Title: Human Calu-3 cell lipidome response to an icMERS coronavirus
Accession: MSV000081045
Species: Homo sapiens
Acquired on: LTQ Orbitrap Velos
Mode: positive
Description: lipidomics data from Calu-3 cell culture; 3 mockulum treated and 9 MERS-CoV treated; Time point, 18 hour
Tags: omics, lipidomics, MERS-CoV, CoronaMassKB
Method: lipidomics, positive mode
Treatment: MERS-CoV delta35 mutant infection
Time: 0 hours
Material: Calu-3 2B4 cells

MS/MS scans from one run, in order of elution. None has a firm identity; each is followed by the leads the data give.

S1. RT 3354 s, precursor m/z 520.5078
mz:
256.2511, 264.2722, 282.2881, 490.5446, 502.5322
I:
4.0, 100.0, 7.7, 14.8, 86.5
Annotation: Tentative composition C34H66NO2+. A better scan would help confirm this. Much of the strong signal is not assigned to this ion.

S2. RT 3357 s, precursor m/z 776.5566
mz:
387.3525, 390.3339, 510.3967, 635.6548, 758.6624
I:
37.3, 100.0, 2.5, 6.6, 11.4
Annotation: Tentative composition C45H79NO7P+.

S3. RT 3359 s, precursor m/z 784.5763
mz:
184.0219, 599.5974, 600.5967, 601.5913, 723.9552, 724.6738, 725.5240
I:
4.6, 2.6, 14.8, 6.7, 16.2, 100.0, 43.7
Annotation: Tentative composition C42H82NNaO8P+. What was isolated is the M+2 isotope of that ion.

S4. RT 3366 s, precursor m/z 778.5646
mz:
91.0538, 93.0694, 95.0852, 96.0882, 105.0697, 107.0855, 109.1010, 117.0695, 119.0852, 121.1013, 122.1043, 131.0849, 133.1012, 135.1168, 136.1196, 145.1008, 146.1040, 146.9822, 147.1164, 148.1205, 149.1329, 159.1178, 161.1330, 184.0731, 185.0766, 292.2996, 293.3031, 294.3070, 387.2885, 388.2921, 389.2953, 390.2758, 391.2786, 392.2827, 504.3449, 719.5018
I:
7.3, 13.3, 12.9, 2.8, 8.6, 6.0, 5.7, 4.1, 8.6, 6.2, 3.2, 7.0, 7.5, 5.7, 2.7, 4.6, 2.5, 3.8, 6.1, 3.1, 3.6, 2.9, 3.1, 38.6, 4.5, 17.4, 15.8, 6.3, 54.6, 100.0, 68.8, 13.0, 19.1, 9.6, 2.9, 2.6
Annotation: Fragments with one fitting formula: 147.1164 C11H15+, 135.1168 C10H15+, 133.1012 C10H13+, 131.0849 C10H11+, 121.1013 C9H13+, 119.0852 C9H11+, 109.1010 C8H13+, 107.0855 C8H11+, 105.0697 C8H9+, 95.0852 C7H11+, 93.0694 C7H9+, 91.0538 C7H7+. Formula: undetermined. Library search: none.

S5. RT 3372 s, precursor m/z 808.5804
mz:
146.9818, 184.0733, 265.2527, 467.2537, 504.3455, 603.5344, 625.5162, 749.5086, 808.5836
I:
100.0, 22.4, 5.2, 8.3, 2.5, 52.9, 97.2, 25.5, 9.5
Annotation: Tentatively the lipid PC 36:2 (C44H84NO8P, [M+Na]+). A better scan would help confirm this.
Peak assignments: 146.9818 C2H5NaO4P+; 265.2527 C18H33O+; 467.2537 C23H41NaO6P+; 603.5344 C39H71O4+; 749.5086 C41H75NaO8P+; 808.5836 C44H84NNaO8P+ precursor

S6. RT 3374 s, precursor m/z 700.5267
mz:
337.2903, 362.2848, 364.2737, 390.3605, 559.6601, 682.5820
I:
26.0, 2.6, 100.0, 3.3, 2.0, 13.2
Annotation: Composition C39H75NO7P+; not identified further. Class: Glycerophospholipids. A better scan would help confirm this.

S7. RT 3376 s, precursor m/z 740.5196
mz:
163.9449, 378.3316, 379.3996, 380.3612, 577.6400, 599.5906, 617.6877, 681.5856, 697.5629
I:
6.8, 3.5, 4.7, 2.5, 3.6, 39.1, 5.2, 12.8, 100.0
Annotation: Composition C39H76NNaO8P+; not identified further. A better scan would help confirm this. Much of the strong signal is not assigned to this ion.

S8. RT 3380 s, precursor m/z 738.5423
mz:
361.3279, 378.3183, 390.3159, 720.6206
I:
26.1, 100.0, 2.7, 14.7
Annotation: Composition C42H77NO7P+; not identified further. A better scan would help confirm this.

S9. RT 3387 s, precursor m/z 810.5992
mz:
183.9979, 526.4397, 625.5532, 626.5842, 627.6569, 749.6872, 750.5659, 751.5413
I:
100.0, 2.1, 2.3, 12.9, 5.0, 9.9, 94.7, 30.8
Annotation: Tentative composition C46H85NO8P+. A better scan would help confirm this. Much of the strong signal is not assigned to this ion.

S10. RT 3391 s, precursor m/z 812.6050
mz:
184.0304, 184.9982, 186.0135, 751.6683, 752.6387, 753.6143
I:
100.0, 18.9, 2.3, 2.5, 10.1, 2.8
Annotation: Tentative composition C46H85NO8P+. What was isolated is the M+2 isotope of that ion.

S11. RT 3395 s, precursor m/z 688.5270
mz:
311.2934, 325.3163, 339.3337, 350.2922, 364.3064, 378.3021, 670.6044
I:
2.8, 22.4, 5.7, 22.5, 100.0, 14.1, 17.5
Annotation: Composition C38H75NO7P+; not identified further. A better scan would help confirm this.

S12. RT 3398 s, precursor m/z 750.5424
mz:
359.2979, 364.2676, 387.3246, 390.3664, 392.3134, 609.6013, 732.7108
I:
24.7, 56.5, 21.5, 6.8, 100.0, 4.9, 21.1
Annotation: Tentative composition C43H77NO7P+.

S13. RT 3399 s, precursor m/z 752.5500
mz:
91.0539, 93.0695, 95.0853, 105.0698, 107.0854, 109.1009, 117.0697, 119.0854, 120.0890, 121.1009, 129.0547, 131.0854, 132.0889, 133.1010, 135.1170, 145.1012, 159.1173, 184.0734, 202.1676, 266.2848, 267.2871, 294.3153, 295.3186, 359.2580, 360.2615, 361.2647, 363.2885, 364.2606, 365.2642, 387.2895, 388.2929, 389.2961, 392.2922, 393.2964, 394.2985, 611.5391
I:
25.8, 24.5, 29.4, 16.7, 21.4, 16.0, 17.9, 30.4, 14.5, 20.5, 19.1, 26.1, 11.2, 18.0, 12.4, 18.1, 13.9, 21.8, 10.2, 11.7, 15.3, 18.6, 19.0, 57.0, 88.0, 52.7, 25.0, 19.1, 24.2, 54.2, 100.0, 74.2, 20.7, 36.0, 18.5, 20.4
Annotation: Fragments with one fitting formula: 159.1173 C12H15+, 145.1012 C11H13+, 135.1170 C10H15+, 133.1010 C10H13+, 131.0854 C10H11+, 129.0547 C6H9O3+, 121.1009 C9H13+, 119.0854 C9H11+, 117.0697 C9H9+, 109.1009 C8H13+, 107.0854 C8H11+, 105.0698 C8H9+, 95.0853 C7H11+, 93.0695 C7H9+, 91.0539 C7H7+. Formula: undetermined. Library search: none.

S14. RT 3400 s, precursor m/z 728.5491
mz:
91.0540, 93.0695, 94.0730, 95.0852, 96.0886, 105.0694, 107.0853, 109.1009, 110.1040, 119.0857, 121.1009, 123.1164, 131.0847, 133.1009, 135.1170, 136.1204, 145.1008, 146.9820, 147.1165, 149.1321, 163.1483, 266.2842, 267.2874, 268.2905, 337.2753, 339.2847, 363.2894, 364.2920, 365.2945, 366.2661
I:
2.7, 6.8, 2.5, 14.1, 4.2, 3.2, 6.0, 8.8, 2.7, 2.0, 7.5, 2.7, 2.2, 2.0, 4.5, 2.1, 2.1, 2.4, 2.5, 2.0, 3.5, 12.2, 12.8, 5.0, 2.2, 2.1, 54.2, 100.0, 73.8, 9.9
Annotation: Fragments with one fitting formula: 121.1009 C9H13+, 109.1009 C8H13+, 107.0853 C8H11+, 95.0852 C7H11+, 93.0695 C7H9+. Formula: undetermined. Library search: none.

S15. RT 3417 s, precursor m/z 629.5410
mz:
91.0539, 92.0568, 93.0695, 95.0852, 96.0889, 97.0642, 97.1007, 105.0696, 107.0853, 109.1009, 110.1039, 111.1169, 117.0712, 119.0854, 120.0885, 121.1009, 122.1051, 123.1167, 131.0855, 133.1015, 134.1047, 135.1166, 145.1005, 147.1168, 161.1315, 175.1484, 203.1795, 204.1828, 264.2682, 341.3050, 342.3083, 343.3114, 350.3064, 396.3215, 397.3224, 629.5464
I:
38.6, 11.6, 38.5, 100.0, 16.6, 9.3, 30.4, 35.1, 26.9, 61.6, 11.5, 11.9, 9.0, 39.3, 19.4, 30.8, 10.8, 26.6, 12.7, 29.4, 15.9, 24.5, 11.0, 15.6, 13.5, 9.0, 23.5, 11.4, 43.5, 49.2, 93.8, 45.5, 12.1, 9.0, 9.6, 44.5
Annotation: Fragments with one fitting formula: 147.1168 C11H15+, 145.1005 C11H13+, 135.1166 C10H15+, 133.1015 C10H13+, 131.0855 C10H11+, 123.1167 C9H15+, 121.1009 C9H13+, 119.0854 C9H11+, 111.1169 C8H15+, 109.1009 C8H13+, 107.0853 C8H11+, 105.0696 C8H9+, 97.1007 C7H13+, 95.0852 C7H11+, 93.0695 C7H9+, 91.0539 C7H7+. Formula: undetermined. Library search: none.

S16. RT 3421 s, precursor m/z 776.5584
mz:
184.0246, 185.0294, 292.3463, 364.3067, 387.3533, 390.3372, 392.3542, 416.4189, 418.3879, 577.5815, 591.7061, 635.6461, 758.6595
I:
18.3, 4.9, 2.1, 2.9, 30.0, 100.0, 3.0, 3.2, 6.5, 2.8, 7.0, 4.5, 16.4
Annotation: Tentative composition C45H79NO7P+.
Peak assignments: 390.3372 C25H44NO2+; 418.3879 C24H52NO4+
